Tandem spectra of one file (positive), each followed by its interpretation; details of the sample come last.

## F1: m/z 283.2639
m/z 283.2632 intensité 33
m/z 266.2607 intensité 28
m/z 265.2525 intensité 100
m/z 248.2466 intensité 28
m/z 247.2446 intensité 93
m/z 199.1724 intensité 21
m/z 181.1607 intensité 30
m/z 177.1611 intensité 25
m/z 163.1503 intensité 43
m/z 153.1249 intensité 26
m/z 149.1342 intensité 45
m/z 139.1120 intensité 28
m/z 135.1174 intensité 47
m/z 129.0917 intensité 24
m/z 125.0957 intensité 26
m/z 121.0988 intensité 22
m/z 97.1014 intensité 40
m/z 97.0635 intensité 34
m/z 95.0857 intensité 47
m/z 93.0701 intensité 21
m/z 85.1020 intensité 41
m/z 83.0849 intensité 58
The ion is C18H35O2+. tR 6.3 min.

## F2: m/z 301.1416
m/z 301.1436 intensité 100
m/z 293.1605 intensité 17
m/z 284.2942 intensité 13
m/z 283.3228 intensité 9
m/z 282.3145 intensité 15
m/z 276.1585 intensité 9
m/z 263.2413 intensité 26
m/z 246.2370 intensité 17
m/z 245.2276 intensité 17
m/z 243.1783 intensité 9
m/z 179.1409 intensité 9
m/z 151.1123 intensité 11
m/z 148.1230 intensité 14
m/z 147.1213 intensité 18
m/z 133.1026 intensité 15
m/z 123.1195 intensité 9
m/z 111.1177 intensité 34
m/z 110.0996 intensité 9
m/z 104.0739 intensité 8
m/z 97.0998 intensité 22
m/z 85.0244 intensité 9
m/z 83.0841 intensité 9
Best ion formula, uncertain: C16H22NaO4+. tR 6.1 min.

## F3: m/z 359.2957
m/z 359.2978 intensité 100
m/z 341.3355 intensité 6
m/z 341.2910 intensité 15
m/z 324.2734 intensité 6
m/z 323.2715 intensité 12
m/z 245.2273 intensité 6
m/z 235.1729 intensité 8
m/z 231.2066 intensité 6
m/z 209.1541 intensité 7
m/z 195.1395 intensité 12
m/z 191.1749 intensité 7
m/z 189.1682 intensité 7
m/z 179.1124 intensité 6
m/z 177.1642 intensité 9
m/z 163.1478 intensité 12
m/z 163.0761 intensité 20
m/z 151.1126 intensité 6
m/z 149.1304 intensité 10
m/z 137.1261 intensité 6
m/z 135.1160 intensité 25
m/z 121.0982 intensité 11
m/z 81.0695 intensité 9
By mass alone: 163.1478 C12H19+, 151.1126 C10H15O+, 81.0695 C6H9+. tR 6.0 min.

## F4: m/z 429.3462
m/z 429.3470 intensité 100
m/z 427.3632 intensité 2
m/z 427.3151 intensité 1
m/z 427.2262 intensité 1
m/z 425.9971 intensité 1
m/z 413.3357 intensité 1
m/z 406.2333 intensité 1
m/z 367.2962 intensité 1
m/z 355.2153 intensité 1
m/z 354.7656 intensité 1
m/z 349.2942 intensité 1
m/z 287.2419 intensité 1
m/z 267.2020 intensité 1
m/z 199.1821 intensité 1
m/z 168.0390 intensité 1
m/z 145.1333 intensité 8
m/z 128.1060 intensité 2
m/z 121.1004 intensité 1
C25H46N2NaO2+; most likely C25H46N2O2 as [M+Na]+. No structure assigned. Another ion of the same compound would help confirm this. tR 6.5 min.
Peak formulas, by exact mass: 429.3470 C25H46N2NaO2+ precursor; 367.2962 C24H40NaO+ (CH6N2O lost); 199.1821 C11H23N2O+; 145.1333 C7H17N2O+; 121.1004 C9H13+

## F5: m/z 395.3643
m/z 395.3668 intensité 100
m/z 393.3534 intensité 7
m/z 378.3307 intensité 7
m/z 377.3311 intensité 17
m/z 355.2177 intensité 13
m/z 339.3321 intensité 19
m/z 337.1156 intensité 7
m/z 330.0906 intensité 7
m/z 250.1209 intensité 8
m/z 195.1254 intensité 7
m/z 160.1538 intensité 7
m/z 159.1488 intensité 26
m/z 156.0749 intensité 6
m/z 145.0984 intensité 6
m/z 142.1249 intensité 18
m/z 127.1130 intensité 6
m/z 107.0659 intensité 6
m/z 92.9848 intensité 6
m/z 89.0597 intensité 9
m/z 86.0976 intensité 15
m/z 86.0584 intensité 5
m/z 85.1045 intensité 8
By mass alone: 127.1130 C8H15O+, 89.0597 C4H9O2+. Often a marker: 89.0597 (polyethylene glycol unit); isomers are possible. tR 6.6 min.

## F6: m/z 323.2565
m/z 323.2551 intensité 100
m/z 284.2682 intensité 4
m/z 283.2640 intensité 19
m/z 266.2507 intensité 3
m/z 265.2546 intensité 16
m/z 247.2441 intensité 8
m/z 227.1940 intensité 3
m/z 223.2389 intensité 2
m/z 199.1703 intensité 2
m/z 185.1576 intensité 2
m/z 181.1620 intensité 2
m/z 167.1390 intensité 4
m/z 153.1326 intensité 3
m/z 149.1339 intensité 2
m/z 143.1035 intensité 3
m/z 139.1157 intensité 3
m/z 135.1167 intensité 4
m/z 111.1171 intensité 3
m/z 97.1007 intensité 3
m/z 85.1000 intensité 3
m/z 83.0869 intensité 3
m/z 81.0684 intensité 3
By mass alone: 135.1167 C10H15+, 111.1171 C8H15+, 97.1007 C7H13+. tR 6.3 min.

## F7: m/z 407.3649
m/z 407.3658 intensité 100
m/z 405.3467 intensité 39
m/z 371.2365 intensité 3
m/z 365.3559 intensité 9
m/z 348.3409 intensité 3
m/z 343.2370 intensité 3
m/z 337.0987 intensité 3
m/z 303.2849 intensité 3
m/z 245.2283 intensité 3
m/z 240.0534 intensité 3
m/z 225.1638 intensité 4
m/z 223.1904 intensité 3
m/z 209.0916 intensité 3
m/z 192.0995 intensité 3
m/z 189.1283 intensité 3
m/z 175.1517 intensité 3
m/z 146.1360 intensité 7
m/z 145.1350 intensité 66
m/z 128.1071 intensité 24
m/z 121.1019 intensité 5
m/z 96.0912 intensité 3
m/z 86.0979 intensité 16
The ion is C25H47N2O2+. A better scan would help confirm this. tR 6.6 min.

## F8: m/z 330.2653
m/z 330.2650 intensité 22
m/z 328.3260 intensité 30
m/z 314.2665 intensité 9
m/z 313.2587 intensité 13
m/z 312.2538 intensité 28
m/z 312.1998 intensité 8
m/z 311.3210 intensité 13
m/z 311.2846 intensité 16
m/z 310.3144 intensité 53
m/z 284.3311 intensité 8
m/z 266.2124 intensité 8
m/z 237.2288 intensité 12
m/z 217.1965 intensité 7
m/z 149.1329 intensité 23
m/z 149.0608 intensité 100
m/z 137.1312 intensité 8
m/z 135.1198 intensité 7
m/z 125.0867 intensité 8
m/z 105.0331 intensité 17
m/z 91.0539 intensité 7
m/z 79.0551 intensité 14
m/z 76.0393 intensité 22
Best ion formula, uncertain: C18H36NO4+. tR 6.0 min.
Peak formulas, by exact mass: 330.2650 C18H36NO4+ precursor; 312.2538 C18H34NO3+ (H2O lost); 266.2124 C16H28NO2+ (C2H8O2 lost); 217.1965 C16H25+; 149.1329 C11H17+; 149.0608 C9H9O2+; 105.0331 C7H5O+; 91.0539 C7H7+; 79.0551 C6H7+; 76.0393 C2H6NO2+

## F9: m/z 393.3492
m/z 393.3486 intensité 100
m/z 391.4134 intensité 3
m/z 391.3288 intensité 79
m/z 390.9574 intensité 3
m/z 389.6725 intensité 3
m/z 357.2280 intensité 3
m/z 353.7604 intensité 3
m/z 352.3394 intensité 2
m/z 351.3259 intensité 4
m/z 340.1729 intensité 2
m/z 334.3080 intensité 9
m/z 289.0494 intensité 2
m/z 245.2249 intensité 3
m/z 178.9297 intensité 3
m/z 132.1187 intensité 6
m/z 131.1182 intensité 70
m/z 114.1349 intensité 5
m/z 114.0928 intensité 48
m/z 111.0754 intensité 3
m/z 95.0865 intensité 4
Best ion formula, uncertain: C24H45N2O2+. tR 6.4 min.

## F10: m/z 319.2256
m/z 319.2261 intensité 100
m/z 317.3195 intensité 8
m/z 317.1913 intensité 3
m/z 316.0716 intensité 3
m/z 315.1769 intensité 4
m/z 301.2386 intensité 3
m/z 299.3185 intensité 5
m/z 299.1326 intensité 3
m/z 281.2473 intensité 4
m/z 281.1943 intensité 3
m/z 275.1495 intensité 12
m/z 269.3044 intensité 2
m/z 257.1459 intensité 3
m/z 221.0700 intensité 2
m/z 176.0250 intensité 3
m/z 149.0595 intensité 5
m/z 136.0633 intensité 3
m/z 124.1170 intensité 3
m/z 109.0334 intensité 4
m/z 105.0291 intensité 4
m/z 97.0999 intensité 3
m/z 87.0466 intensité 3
Best ion formula, uncertain: C20H31O3+. A better scan would help confirm this. tR 6.1 min.

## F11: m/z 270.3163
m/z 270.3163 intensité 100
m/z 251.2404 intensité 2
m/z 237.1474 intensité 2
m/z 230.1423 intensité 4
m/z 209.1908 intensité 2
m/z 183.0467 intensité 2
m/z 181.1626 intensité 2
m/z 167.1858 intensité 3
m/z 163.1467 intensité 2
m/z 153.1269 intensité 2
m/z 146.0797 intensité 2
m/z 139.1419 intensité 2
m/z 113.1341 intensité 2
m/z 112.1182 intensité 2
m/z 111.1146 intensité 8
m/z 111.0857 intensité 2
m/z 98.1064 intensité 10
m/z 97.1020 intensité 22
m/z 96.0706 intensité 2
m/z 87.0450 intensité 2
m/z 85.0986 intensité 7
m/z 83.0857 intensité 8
The ion is C18H40N+. tR 6.6 min.

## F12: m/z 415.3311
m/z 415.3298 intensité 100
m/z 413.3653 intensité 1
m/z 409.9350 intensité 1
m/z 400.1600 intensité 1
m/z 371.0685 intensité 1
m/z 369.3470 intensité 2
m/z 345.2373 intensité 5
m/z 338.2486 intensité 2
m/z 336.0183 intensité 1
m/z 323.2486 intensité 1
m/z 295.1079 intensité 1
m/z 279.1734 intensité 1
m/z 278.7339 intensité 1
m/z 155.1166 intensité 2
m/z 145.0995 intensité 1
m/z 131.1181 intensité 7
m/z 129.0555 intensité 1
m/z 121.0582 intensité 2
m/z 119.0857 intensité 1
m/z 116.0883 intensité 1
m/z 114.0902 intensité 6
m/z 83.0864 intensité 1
By mass alone: 129.0555 C6H9O3+, 119.0857 C9H11+, 83.0864 C6H11+. tR 6.4 min.

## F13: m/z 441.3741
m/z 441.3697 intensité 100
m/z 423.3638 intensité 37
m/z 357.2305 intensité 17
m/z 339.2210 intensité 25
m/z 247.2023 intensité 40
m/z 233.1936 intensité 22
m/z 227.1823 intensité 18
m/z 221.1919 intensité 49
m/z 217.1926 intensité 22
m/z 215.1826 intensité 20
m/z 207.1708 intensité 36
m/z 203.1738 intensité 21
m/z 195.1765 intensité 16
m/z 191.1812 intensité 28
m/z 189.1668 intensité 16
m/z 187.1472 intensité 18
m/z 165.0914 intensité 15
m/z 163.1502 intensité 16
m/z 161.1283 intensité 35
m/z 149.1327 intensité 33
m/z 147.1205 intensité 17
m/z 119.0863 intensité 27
The ion at 221.1919 would be the monomer if this is a proton-bound dimer. Precursor loses H2O to 423.3638. By mass alone: 149.1327 C11H17+, 119.0863 C9H11+. tR 6.4 min.

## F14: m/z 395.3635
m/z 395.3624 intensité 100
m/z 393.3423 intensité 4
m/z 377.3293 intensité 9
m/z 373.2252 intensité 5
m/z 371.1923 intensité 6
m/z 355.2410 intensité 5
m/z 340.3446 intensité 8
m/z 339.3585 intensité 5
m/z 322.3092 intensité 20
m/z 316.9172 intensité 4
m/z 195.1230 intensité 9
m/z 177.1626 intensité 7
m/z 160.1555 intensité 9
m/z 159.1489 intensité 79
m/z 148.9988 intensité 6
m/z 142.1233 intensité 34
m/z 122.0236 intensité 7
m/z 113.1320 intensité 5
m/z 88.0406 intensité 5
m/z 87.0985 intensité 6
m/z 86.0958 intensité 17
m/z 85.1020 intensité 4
By mass alone: 160.1555 C6H18N5+, 142.1233 C8H16NO+, 113.1320 C8H17+, 86.0958 C5H12N+, 85.1020 C6H13+. Often a marker: 86.0958 (leucine or isoleucine immonium); isomers are possible. Candidate ion formulas, none certain: C24H47N2O2+, score 0.41. tR 6.5 min.

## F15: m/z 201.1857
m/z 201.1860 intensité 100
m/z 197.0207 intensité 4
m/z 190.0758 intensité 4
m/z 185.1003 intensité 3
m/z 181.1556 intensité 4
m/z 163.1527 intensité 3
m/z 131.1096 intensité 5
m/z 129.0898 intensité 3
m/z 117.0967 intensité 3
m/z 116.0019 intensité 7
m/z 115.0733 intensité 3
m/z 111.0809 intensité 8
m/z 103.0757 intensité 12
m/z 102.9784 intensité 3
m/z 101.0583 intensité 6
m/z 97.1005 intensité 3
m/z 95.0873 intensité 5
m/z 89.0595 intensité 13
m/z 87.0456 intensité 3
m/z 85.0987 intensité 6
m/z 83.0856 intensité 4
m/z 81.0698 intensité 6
The ion is C12H25O2+. tR 6.1 min.

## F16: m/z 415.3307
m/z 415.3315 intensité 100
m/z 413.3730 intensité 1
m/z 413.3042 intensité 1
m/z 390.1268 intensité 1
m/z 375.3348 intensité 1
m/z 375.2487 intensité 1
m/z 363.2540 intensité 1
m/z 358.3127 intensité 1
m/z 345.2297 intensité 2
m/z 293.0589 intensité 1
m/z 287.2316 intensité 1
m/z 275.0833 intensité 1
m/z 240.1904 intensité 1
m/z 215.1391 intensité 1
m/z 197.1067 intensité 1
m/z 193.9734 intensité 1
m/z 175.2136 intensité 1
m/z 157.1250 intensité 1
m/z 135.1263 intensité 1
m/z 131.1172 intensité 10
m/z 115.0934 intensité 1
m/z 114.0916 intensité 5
Candidate ion formulas, none certain: C26H43N2O2+, score 0.13. tR 6.4 min.

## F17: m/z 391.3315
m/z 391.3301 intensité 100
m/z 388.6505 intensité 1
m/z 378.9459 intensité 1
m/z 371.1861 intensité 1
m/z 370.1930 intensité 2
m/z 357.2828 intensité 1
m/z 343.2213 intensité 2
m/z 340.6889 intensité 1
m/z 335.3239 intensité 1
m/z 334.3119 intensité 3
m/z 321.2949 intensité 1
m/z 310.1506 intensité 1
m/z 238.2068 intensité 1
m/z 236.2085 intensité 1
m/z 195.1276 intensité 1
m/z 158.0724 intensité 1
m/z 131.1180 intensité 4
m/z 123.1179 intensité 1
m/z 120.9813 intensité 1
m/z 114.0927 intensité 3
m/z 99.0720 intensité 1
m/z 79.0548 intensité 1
By mass alone: 123.1179 C9H15+, 79.0548 C6H7+. tR 6.5 min.

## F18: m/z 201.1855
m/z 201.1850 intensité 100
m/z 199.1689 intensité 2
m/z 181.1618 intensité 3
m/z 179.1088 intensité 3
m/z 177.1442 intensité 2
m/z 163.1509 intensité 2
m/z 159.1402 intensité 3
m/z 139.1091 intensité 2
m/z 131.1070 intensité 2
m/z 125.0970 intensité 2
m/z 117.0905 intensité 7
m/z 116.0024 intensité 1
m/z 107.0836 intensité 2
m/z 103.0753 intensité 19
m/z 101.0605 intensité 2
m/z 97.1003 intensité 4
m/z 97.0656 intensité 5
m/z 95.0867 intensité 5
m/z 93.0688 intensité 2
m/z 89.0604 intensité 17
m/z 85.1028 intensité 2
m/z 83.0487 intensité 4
C12H25O2+; most likely C12H24O2 as [M+H]+. No structure assigned. Class: Fatty Acyls. tR 6.1 min.
Peak formulas, by exact mass: 201.1850 C12H25O2+ precursor; 131.1070 C7H15O2+ (C5H10 lost); 117.0905 C6H13O2+ (C6H12 lost); 103.0753 C5H11O2+ (C7H14 lost); 101.0605 C5H9O2+; 97.0656 C6H9O+; 95.0867 C7H11+; 83.0487 C5H7O+
Possible structures for C12H24O2 [M+H]+ (probability): 30% Dodecanoic acid, CCCCCCCCCCCC(=O)O; 70% other

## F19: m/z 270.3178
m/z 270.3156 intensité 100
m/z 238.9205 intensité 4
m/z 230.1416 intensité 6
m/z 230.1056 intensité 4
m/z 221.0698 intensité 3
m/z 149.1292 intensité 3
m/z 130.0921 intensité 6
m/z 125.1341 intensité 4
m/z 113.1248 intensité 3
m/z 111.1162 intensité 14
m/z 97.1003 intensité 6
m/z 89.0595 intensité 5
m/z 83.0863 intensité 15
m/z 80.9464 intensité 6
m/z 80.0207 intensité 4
No annotation. tR 6.6 min.

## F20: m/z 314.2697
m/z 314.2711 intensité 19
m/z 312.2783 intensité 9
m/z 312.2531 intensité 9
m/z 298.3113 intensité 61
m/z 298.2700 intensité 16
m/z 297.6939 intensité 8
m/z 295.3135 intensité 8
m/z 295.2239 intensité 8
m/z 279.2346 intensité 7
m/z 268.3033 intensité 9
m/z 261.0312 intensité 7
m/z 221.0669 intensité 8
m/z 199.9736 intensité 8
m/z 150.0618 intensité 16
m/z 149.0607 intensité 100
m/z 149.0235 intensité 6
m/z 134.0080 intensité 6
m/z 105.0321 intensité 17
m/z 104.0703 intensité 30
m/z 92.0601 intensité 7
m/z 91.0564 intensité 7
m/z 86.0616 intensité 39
C18H36NO3+; most likely C18H35NO3 as [M+H]+. No structure assigned. tR 6.1 min.

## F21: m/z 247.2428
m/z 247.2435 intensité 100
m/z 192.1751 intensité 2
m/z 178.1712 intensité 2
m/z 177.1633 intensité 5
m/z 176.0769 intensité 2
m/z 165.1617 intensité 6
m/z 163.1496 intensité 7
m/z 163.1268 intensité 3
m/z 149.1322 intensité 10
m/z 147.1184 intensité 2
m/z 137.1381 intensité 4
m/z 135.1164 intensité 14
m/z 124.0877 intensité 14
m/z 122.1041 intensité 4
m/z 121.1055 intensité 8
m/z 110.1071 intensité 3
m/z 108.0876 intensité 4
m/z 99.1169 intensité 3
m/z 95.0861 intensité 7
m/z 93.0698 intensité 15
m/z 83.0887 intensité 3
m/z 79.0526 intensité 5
The ion is C18H31+. tR 6.3 min.

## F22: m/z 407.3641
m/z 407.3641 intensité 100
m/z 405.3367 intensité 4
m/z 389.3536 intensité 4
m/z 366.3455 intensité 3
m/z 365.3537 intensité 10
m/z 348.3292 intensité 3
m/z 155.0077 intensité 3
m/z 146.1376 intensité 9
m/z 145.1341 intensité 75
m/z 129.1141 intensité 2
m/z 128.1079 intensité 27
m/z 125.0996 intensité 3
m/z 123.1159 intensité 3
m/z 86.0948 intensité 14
C25H47N2O2+; most likely C25H46N2O2 as [M+H]+. No structure assigned. A better scan would help confirm this. tR 6.5 min.
Peak formulas, by exact mass: 407.3641 C25H47N2O2+ precursor; 389.3536 C25H45N2O+ (H2O lost); 365.3537 C23H45N2O+ (C2H2O lost); 145.1341 C7H17N2O+; 128.1079 C7H14NO+

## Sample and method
Species: Homo sapiens
Instrument: impact
Study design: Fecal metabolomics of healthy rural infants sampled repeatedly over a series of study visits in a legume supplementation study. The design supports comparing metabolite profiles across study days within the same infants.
Sample metadata: time: day 2; material: feces; clinical group: healthy; method: C18 reverse phase, ESI positive, Maxis Impact HD; extract: ethanol-water (9:1)
Study: Malawi Legume Study
MassIVE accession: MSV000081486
